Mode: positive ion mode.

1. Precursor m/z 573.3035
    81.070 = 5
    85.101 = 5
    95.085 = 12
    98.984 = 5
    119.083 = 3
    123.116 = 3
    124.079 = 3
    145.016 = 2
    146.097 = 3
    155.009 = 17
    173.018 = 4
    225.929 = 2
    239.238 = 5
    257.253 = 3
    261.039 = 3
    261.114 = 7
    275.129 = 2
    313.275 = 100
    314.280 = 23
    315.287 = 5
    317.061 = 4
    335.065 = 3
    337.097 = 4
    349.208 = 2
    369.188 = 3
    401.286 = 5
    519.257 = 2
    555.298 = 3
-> Tentative composition C25H50O12P+. This scan alone may not settle the call. RT = 307 s

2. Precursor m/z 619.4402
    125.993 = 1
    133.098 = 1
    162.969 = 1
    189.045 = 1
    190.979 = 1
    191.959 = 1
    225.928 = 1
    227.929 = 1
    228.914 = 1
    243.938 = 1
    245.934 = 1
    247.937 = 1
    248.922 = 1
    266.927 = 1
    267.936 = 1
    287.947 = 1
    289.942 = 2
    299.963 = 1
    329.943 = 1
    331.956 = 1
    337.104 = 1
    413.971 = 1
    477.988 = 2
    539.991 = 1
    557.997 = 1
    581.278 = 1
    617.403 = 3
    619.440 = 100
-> Tentative composition C31H64NaO10+. This ion alone may not settle the call. RT = 387 s

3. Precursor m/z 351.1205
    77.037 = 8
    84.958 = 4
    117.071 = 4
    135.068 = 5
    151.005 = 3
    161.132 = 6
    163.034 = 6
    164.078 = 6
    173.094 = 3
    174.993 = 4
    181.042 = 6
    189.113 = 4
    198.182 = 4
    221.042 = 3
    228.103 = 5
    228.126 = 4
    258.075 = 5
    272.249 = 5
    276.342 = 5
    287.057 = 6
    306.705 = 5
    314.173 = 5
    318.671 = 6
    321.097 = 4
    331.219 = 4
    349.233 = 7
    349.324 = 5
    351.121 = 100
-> Ion formula C19H20NaO5+; adduct and structure open. This ion alone may not settle the call. RT = 305 s

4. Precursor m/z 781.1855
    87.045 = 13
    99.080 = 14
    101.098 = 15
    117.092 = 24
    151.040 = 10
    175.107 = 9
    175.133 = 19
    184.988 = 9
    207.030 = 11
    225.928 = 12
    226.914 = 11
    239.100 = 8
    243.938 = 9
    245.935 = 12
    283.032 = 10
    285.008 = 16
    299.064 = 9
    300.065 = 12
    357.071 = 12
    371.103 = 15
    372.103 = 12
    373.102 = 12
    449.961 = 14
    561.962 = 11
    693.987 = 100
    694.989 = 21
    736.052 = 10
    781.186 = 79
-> Fragments with one fitting formula: 87.045 C4H7O2+. Formula: undetermined. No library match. RT = 540 s

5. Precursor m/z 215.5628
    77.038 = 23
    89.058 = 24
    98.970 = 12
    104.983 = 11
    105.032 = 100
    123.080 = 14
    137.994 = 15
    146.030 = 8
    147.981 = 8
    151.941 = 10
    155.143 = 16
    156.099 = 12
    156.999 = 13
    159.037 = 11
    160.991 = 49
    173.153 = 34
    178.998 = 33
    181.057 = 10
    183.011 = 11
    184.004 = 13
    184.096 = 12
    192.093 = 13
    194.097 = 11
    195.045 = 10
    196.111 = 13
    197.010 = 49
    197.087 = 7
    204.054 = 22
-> Formula: undetermined. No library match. RT = 288 s

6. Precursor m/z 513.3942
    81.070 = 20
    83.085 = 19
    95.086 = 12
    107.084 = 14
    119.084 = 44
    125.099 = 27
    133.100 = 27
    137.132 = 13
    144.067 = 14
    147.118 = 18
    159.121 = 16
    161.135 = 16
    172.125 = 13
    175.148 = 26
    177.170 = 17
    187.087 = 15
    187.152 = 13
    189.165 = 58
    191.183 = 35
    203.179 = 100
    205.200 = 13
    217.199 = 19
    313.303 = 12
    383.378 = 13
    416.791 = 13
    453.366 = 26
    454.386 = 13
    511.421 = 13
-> Ion formula C33H53O4+; adduct and structure open. Some main peaks are unassigned, so the spectrum may be mixed. RT = 464 s

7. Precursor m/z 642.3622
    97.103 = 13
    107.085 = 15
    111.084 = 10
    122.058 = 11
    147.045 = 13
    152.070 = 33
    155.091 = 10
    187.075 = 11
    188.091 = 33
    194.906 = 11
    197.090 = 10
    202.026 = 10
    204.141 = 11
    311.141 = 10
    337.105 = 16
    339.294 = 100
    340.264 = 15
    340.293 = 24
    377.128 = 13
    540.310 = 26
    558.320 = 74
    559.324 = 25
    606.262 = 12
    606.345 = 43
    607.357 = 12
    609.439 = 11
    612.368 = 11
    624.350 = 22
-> Neutral losses: H2O to 624.350. Fragments with one fitting formula: 107.085 C8H11+. Formula: undetermined. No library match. RT = 307 s

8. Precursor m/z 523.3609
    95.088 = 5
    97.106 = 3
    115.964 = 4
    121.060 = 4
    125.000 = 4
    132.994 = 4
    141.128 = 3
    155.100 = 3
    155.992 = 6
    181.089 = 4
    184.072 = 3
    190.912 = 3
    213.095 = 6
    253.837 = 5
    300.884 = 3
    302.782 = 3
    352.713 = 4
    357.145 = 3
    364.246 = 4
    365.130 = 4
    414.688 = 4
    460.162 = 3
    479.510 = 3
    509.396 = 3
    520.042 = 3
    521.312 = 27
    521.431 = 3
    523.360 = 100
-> Tentative composition C28H52NaO7+. This scan alone may not settle the call. RT = 448 s

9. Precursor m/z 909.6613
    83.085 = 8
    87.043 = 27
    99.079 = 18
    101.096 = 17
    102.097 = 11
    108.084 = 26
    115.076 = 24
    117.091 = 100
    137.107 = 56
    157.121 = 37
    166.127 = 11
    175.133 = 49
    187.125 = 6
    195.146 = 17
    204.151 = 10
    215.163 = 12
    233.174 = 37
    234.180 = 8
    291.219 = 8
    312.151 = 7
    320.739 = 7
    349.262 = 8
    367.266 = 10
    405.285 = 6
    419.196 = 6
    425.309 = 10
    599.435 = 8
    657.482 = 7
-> Fragments with one fitting formula: 137.107 C8H13N2+, 117.091 C6H13O2+, 115.076 C6H11O2+, 101.096 C6H13O+, 87.043 C4H7O2+, 83.085 C6H11+. Formula: undetermined. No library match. RT = 576 s

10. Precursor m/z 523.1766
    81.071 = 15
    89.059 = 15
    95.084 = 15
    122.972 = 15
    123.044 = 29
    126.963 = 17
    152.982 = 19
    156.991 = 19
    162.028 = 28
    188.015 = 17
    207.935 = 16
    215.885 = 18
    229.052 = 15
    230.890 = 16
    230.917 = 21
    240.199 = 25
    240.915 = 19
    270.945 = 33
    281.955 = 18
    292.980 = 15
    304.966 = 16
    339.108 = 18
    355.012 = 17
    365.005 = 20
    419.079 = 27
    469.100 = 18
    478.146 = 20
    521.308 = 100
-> Fragments with one fitting formula: 123.044 C7H7O2+, 89.059 C4H9O2+. Commonly read as 89.059 (polyethylene glycol unit), though other structures fit. Formula: undetermined. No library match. RT = 473 s

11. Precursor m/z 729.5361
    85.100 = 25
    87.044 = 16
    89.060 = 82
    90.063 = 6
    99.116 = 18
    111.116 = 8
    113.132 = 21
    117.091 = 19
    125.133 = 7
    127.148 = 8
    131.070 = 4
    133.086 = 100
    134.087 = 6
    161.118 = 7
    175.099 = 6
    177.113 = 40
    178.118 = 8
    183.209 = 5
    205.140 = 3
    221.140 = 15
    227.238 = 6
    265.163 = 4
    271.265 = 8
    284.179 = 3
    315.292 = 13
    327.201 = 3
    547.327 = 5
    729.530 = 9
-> [M+H]+ of C37H76O13; a weak lead is CCCCCCCCCCCCCOCCOCCOCCOCCOCCOCCOCCOCCOCCOCCOCCOCCO or something close to it. Class: Organooxygen compounds. RT = 357 s.
Annotated peaks: 85.100 C6H13+; 87.044 C4H7O2+; 89.060 C4H9O2+; 99.116 C7H15+; 113.132 C8H17+; 117.091 C6H13O2+; 125.133 C9H17+; 127.148 C9H19+; 131.070 C6H11O3+; 133.086 C6H13O3+; 729.530 precursor
Structure candidates for C37H76O13 [M+H]+, most likely first: CCCCCCCCCCCCCOCCOCCOCCOCCOCCOCCOCCOCCOCCOCCOCCOCCO: 36%; CC(C)CCCCCCCCCCOCCOCCOCCOCCOCCOCCOCCOCCOCCOCCOCCOCCO: 6%; CCCCCCC(CCCCC)COCCOCCOCCOCCOCCOCCOCCOCCOCCOCCOCCOCCO: 5%; CCCCCCCC(CCCCC)OCCOCCOCCOCCOCCOCCOCCOCCOCCOCCOCCOCCO: 4%; none of these: 49%

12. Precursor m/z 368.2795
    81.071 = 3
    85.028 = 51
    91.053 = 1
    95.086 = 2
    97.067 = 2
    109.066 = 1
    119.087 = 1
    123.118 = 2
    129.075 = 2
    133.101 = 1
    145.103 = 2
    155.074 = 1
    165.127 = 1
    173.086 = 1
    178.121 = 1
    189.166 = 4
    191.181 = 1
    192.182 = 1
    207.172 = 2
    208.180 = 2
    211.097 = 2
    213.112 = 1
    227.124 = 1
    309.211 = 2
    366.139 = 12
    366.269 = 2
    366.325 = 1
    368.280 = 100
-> Ion formula C21H38NO4+; adduct and structure open. This scan alone may not settle the call. RT = 248 s.
Annotated peaks: 85.028 C4H5O2+; 95.086 C7H11+; 368.280 precursor

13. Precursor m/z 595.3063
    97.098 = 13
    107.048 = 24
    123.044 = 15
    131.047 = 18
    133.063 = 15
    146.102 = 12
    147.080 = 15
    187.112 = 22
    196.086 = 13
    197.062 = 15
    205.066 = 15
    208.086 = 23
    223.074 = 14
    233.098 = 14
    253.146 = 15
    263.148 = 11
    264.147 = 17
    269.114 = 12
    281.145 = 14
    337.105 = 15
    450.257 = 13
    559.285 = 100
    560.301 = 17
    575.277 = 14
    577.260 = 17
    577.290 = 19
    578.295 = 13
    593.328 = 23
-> Neutral losses: 2 H2O to 559.285. Fragments with one fitting formula: 123.044 C7H7O2+. Formula: undetermined. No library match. RT = 302 s

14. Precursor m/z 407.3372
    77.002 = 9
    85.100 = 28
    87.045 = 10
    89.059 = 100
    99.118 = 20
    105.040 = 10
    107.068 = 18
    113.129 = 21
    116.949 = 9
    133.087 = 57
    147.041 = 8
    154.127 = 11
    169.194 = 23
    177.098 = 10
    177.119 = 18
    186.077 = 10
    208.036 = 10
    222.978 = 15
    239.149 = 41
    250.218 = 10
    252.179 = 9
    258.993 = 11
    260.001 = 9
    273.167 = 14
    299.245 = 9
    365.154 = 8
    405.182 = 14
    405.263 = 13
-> [M+H]+ of C22H46O6; a weak lead is Laureth-5, CCCCCCCCCCCCOCCOCCOCCOCCOCCO or something close to it. Class: Organooxygen compounds. RT = 346 s.
Annotated peaks: 87.045 C4H7O2+; 169.194 C12H25+; 239.149 C10H23O6+ loss of C12H24
Structure candidates for C22H46O6 [M+H]+, most likely first: Laureth-5, CCCCCCCCCCCCOCCOCCOCCOCCOCCO: 43%; CCCCCCCCCCC(C)OCCOCCOCCOCCOCCO: 3%; CCCCCCCCOCCOCCOCCOCCOCCOCCCC: 3%; none of these: 51%

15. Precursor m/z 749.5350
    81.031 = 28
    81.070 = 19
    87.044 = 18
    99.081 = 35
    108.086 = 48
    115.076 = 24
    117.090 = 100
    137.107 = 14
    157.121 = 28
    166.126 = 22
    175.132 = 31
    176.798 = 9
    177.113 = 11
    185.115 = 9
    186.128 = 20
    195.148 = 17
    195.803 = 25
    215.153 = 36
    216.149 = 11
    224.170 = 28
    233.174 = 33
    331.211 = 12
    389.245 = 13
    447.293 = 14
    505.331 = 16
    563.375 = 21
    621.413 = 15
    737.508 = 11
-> Fragments with one fitting formula: 137.107 C8H13N2+, 99.081 C6H11O+, 87.044 C4H7O2+, 81.070 C6H9+. Formula: undetermined. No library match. RT = 541 s

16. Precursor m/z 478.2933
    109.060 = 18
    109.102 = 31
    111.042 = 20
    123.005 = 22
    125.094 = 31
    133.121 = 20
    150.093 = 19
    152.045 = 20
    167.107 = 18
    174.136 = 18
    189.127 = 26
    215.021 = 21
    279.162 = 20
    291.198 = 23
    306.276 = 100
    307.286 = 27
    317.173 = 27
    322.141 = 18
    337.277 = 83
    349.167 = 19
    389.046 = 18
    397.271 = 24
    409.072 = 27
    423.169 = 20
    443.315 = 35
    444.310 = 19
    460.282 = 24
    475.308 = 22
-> Ion formula C23H45NO7P+; adduct and structure open. This scan alone may not settle the call. RT = 296 s

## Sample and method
Species: Homo sapiens
Instrument: maXis
Preparation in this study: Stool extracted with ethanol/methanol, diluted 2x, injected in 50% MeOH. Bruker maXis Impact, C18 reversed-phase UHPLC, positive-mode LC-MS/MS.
Sample metadata: treatment: antibiotic use within <1 month; material: stool; extract: 90% EtOH; clinical group: vaginal birth
Data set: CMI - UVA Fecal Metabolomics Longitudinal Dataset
Tags: CMI, GNPS, Fecal, Metabolomics
